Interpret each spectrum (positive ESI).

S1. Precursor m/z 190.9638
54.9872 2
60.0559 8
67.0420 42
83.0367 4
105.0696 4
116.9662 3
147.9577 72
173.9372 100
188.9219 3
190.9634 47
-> Likely inorganic or metal-containing ion. Confidence 0.80. It comes off at 2.3 min.

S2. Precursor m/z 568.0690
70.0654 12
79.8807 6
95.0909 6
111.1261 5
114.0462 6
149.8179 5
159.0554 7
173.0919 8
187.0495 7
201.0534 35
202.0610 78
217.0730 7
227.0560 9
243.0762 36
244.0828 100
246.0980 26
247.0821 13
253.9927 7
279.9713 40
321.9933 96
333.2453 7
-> Fragments with one fitting formula: 173.0919 C7H13N2O3+, 70.0654 C4H8N+. It comes off at 2.4 min.

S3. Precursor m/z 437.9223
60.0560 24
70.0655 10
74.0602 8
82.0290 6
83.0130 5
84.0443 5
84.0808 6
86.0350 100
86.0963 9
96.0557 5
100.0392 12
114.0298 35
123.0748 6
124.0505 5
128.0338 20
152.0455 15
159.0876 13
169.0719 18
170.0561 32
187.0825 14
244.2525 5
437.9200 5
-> Fragments with one fitting formula: 170.0561 C6H8N3O3+, 169.0719 C6H9N4O2+, 152.0455 C6H6N3O2+, 128.0338 C5H6NO3+, 100.0392 C4H6NO2+, 86.0963 C5H12N+, 84.0808 C5H10N+, 84.0443 C4H6NO+, 83.0130 C4H3O2+, 82.0290 C4H4NO+, 74.0602 C3H8NO+, 70.0655 C4H8N+. It comes off at 2.3 min.

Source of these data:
Source given for the study: environmental samples
Instrument: Q Exactive
Sample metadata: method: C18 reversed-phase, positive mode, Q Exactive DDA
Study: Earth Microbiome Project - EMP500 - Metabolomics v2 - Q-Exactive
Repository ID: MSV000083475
